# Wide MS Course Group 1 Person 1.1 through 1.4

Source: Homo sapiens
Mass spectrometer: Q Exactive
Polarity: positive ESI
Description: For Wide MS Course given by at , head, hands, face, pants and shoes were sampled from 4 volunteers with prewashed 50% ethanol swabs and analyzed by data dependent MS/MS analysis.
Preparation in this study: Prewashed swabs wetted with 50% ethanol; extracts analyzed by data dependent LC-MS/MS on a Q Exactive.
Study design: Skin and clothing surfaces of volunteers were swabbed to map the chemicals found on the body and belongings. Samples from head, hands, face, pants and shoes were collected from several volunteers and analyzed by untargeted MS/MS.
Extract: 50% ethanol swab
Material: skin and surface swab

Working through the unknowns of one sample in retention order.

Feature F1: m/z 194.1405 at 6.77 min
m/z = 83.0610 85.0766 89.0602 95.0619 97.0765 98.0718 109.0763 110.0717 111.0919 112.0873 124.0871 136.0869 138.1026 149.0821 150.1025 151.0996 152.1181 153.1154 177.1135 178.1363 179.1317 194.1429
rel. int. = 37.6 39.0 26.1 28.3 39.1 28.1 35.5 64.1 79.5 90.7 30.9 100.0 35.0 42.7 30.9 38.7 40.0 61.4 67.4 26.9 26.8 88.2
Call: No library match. Formula candidates: C9H16N5+ (score 0.72, explains 78%). Under C9H16N5+: main product ions: 152.1181 C8H14N3+, 150.1025 C8H12N3+, 149.0821 C7H9N4+, 138.1026 C7H12N3+, 136.0869 C7H10N3+, 124.0871 C6H10N3+, 112.0873 C5H10N3+, 111.0919 C6H11N2+, 110.0717 C5H8N3+, 109.0763 C6H9N2+, 98.0718 C4H8N3+, 97.0765 C5H9N2+, 85.0766 C4H9N2+, 83.0610 C4H7N2+. Mass differences fit NH3 to 177.1135, C2H7N to 149.0821.

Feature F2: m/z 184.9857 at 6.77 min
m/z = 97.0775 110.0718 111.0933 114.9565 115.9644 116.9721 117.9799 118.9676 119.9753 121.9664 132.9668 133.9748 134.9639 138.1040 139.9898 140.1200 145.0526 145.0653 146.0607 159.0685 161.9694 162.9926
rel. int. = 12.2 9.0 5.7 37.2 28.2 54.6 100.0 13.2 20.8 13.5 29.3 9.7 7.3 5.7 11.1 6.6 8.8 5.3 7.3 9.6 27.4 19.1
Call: Reads as inorganic or metal-containing ion.

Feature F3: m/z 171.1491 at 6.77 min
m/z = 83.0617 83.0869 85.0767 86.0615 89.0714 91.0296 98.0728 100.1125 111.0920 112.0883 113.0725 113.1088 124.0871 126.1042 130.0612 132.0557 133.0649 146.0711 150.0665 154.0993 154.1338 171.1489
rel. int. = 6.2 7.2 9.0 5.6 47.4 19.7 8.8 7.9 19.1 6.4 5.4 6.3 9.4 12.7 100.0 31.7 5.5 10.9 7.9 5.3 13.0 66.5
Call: Ion formula probably C9H19N2O+. This scan alone may not settle the call.

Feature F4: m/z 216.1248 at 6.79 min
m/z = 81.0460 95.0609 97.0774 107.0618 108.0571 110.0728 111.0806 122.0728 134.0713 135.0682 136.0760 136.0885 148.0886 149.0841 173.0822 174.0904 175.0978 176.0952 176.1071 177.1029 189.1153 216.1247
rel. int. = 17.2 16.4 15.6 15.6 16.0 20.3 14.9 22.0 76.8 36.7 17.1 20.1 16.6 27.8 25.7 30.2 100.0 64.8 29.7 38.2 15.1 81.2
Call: Ion formula probably C11H14N5+. This spectrum alone may not be enough to confirm it.

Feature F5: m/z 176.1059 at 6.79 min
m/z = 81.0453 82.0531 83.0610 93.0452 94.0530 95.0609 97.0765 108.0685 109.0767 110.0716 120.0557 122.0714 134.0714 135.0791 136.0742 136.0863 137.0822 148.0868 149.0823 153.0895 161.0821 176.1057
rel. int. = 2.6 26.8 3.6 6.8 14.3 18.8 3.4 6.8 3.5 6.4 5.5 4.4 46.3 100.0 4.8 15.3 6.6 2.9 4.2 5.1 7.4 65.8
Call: Ion formula probably C11H14NO+. This spectrum alone may not be enough to confirm it.

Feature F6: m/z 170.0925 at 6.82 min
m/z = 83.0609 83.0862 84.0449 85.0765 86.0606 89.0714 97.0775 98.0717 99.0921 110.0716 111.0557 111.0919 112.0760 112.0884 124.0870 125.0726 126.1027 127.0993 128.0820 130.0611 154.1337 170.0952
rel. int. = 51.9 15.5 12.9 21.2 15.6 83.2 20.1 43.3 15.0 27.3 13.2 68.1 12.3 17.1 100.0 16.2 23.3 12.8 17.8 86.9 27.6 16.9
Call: C7H12N3O2+; most likely C7H11N3O2 as [M+H]+. No structure assigned.
Annotated peaks: 83.0609 = C4H7N2+ loss of C3H5NO2; 83.0862 = C6H11+ loss of CHN3O2; 84.0449 = C4H6NO+ loss of C3H6N2O; 85.0765 = C4H9N2+ loss of C3H3NO2; 86.0606 = C4H8NO+ loss of C3H4N2O; 89.0714 = C3H9N2O+ loss of C4H3NO; 98.0717 = C4H8N3+ loss of C3H4O2; 99.0921 = C5H11N2+ loss of C2HNO2; 110.0716 = C5H8N3+ loss of C2H4O2; 111.0557 = C5H7N2O+ loss of C2H5NO; 111.0919 = C6H11N2+ loss of CHNO2; 112.0760 = C6H10NO+ loss of CH2N2O; 124.0870 = C6H10N3+ loss of CH2O2; 126.1027 = C6H12N3+ loss of CO2; 128.0820 = C5H10N3O+ loss of C2H2O; 130.0611 = C4H8N3O2+ loss of C3H4

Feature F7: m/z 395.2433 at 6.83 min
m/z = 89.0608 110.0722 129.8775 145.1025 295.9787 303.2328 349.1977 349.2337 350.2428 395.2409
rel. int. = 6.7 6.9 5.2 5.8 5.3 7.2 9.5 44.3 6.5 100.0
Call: Ion formula probably C22H35O6+. This scan alone may not settle the call.

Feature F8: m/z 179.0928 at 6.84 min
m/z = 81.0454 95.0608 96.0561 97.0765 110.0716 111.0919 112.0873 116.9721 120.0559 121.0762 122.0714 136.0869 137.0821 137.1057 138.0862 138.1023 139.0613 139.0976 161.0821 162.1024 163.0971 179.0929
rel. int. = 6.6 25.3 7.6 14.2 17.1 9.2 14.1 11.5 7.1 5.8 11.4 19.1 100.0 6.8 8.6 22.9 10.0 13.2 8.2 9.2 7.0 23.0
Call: C8H11N4O+; most likely C8H10N4O as [M+H]+. No structure assigned.
Annotated peaks: 81.0454 = C4H5N2+ loss of C4H6N2O; 95.0608 = C5H7N2+ loss of C3H4N2O; 96.0561 = C4H6N3+ loss of C4H5NO; 97.0765 = C5H9N2+ loss of C3H2N2O; 110.0716 = C5H8N3+ loss of C3H3NO; 111.0919 = C6H11N2+ loss of C2N2O; 112.0873 = C5H10N3+ loss of C3HNO; 120.0559 = C6H6N3+ loss of C2H5NO; 121.0762 = C7H9N2+ loss of CH2N2O; 122.0714 = C6H8N3+ loss of C2H3NO; 136.0869 = C7H10N3+ loss of HNCO; 137.0821 = C6H9N4+ loss of C2H2O; 139.0613 = C5H7N4O+ loss of C3H4; 161.0821 = C8H9N4+ loss of H2O; 179.0929 = C8H11N4O+ (precursor)

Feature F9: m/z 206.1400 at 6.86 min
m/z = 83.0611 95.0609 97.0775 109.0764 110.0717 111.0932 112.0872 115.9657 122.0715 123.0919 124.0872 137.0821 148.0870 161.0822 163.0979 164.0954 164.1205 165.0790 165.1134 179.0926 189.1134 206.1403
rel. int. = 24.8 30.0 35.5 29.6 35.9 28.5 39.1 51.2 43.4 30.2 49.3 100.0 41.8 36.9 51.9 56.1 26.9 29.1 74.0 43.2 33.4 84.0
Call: Ion formula probably C10H16N5+.
Annotated peaks: 83.0611 = C4H7N2+; 95.0609 = C5H7N2+; 109.0764 = C6H9N2+ loss of C4H7N3; 110.0717 = C5H8N3+ loss of C5H8N2; 112.0872 = C5H10N3+ loss of C5H6N2; 122.0715 = C6H8N3+ loss of C4H8N2; 124.0872 = C6H10N3+ loss of C4H6N2; 137.0821 = C6H9N4+ loss of C4H7N; 148.0870 = C8H10N3+ loss of C2H6N2; 161.0822 = C8H9N4+ loss of C2H7N; 163.0979 = C8H11N4+ loss of C2H5N; 165.1134 = C8H13N4+ loss of C2H3N; 189.1134 = C10H13N4+ loss of NH3; 206.1403 = C10H16N5+ (precursor)

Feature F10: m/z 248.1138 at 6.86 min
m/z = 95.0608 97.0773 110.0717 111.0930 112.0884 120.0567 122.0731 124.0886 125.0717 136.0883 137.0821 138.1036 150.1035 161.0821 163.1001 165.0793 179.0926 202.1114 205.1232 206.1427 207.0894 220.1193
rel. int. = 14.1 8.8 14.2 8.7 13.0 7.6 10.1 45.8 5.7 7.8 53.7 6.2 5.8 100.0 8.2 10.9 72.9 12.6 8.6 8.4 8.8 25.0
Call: Ion formula probably C11H14N5O2+.
Annotated peaks: 95.0608 = C5H7N2+; 110.0717 = C5H8N3+; 122.0731 = C8H10O+•; 125.0717 = C6H9N2O+; 137.0821 = C6H9N4+; 150.1035 = C8H12N3+ loss of C3H2N2O2; 161.0821 = C8H9N4+ loss of C3H5NO2; 165.0793 = C9H11NO2+•; 179.0926 = C8H11N4O+ loss of C3H3NO; 220.1193 = C10H14N5O+ loss of CO

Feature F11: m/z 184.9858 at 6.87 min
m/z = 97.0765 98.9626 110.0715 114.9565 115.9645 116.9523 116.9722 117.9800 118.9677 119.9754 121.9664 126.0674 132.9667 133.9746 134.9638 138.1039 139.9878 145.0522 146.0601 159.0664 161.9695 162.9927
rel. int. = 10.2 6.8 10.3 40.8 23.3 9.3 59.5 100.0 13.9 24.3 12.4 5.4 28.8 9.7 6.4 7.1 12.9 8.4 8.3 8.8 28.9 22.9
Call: Reads as inorganic or metal-containing ion.

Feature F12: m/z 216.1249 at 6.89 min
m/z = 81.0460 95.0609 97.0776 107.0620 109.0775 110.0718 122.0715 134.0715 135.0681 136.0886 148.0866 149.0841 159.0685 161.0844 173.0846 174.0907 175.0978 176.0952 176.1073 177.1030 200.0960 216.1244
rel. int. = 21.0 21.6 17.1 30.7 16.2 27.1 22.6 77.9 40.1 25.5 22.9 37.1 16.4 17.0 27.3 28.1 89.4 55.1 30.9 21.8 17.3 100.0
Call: Ion formula probably C11H14N5+. This scan alone may not settle the call.

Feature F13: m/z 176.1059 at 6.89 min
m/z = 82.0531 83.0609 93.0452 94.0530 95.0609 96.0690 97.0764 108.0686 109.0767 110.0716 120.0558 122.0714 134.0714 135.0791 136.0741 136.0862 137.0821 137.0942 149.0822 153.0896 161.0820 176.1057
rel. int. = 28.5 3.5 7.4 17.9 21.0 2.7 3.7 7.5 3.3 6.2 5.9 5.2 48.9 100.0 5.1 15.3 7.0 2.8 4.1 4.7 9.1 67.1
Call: Ion formula probably C11H14NO+. This scan alone may not settle the call.

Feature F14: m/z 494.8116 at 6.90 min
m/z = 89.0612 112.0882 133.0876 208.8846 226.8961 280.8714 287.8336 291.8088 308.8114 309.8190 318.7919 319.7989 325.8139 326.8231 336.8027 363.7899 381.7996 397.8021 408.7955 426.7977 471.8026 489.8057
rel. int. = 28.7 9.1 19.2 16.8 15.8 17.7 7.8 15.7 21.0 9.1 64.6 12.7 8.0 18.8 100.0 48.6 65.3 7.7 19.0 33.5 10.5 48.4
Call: Reads as inorganic or metal-containing ion.

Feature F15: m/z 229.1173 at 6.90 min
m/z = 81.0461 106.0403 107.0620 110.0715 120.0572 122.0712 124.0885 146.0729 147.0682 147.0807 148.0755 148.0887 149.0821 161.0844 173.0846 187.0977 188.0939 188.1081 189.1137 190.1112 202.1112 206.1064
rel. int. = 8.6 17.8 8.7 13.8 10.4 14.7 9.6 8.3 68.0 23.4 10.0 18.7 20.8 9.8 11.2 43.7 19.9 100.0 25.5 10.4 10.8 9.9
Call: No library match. No formula scored well. Low-mass fragments fit 149.0821 C7H9N4+, 122.0712 C6H8N3+, 110.0715 C5H8N3+.
